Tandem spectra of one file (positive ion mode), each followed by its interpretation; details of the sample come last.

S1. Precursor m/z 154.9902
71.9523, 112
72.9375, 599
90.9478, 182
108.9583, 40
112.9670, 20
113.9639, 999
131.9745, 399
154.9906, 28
Reads as inorganic or metal-containing ion. Confidence 0.80. tR 5.8 min.

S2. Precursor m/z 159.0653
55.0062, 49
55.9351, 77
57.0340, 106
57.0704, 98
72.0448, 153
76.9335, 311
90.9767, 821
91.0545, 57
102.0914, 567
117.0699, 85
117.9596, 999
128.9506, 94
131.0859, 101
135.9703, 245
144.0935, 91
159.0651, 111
Reads as inorganic or metal-containing ion. This scan alone may not settle the call. Confidence 0.78. tR 5.9 min.

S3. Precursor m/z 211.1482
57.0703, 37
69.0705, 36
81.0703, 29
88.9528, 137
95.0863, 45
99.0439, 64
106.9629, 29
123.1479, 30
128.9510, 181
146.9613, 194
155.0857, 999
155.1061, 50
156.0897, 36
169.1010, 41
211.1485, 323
Ion formula C16H19+; adduct and structure open. This scan alone may not settle the call. Confidence 0.96. tR 5.9 min.
Assigned peaks: 211.1485 = precursor; 169.1010 = C13H13+ (loss of C3H6); 155.0857 = C12H11+ (loss of C4H8); 95.0863 = C7H11+ (loss of C9H8)

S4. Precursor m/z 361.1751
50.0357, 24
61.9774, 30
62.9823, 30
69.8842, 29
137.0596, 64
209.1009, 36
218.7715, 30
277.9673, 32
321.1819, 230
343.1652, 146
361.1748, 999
Mass differences fit H2O to 343.1652. Formula candidates: C19H25N2O5+, score 0.76. If right, neutral C19H24N2O5, [M+H]+. Assuming C19H25N2O5+: assigned ions: 343.1652 C19H23N2O4+, 137.0596 C8H9O2+. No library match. tR 5.9 min.

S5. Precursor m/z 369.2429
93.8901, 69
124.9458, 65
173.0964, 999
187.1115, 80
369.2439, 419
Tentative composition C24H33O3+. Confidence 0.68. tR 5.9 min.
Assigned peaks: 369.2439 = precursor; 187.1115 = C13H15O+ (loss of C11H18O2); 173.0964 = C12H13O+ (loss of C12H20O2)
Candidates for C24H32O3 [M+H]+, with the chance of each: CCOC(=O)C=C1CCC2C3CCc4cc(O)c(CC)cc4C3CCC12C, p=0.30; Dendryphiellin E1, C=C(C)C1CC2(C)C(=CC1=O)C=CC(OC(=O)C=CC=CC(C)CC)C2C, p=0.06; CCC(=O)OC12CCC3(CC1)C1CCc4cc(OC)ccc4C1CCC23C, p=0.05; other, p=0.59

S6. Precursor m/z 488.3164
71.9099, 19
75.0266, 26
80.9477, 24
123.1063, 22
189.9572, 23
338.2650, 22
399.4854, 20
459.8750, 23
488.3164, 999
Tentative composition C27H47NNaO3S+. Another ion of the same compound would help confirm this. tR 6.0 min.

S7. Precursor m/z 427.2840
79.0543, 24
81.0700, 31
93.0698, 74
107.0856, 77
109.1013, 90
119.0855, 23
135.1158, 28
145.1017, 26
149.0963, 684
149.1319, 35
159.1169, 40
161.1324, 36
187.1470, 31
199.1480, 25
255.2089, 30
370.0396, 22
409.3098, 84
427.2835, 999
Tentative composition C27H39O4+. Confidence 0.73. tR 6.0 min.
Assigned peaks: 427.2835 = precursor; 161.1324 = C12H17+; 159.1169 = C12H15+; 149.1319 = C11H17+; 149.0963 = C10H13O+; 109.1013 = C8H13+; 107.0856 = C8H11+; 93.0698 = C7H9+; 81.0700 = C6H9+

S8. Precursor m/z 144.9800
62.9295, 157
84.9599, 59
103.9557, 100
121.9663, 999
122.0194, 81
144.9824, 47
Reads as inorganic or metal-containing ion. This scan alone may not settle the call. Confidence 0.78. tR 6.0 min.

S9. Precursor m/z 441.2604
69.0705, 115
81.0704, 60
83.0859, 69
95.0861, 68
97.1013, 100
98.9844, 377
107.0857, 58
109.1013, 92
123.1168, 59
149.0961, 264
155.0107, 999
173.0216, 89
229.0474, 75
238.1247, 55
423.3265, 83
Tentatively the lipid LPG O-14:1 (C20H41O8P, [M+H]+). Confidence 0.62. tR 6.0 min.
Assigned peaks: 229.0474 = C6H14O7P+; 173.0216 = C3H10O6P+; 155.0107 = C3H8O5P+; 149.0961 = C10H13O+; 123.1168 = C9H15+; 109.1013 = C8H13+; 107.0857 = C8H11+; 98.9844 = H4O4P+; 97.1013 = C7H13+; 95.0861 = C7H11+; 83.0859 = C6H11+; 81.0704 = C6H9+; 69.0705 = C5H9+

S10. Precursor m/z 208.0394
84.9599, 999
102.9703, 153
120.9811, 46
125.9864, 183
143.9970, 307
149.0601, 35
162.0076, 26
Reads as calcium adduct ion (CaC7H10N3O2+). Confidence 0.80. tR 6.0 min.

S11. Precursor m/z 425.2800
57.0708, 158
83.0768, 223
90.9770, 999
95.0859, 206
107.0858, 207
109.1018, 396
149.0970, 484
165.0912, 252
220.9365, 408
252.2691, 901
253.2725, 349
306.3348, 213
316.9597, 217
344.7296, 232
Fragments with one fitting formula: 149.0970 C10H13O+, 109.1018 C8H13+, 107.0858 C8H11+, 95.0859 C7H11+. No formula scored well. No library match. tR 6.0 min.

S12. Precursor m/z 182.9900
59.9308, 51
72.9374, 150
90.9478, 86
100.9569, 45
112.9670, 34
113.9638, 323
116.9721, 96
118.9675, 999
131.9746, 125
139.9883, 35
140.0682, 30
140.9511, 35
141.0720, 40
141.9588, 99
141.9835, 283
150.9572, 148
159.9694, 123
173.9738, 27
Reads as inorganic or metal-containing ion. Confidence 0.80. tR 6.1 min.

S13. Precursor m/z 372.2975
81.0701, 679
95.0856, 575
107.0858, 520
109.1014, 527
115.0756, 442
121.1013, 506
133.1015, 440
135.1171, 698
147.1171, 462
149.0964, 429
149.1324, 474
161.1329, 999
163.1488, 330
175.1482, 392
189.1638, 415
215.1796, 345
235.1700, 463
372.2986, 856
Tentative composition C25H39O2+. The selected precursor is its M+1 isotope peak. Confidence 0.61. tR 6.1 min.

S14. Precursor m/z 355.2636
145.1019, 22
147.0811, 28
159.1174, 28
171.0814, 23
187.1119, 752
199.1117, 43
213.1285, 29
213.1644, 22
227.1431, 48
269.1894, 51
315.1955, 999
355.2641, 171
Ion formula C24H35O2+; adduct and structure open. This scan alone may not settle the call. Some main peaks are unassigned, so the spectrum may be mixed. tR 6.1 min.

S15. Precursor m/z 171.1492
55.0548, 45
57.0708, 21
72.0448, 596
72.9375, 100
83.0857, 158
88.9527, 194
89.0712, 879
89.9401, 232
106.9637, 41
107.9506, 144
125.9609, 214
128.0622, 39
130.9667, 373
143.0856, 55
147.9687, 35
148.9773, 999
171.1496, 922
Tentative composition C9H19N2O+. tR 6.1 min.

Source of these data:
Species: Rattus norvegicus
Instrument: Q Exactive
Preparation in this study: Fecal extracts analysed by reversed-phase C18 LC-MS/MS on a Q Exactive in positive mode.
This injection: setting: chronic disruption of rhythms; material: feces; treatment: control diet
Title: ONR Primary - Rat - fecal
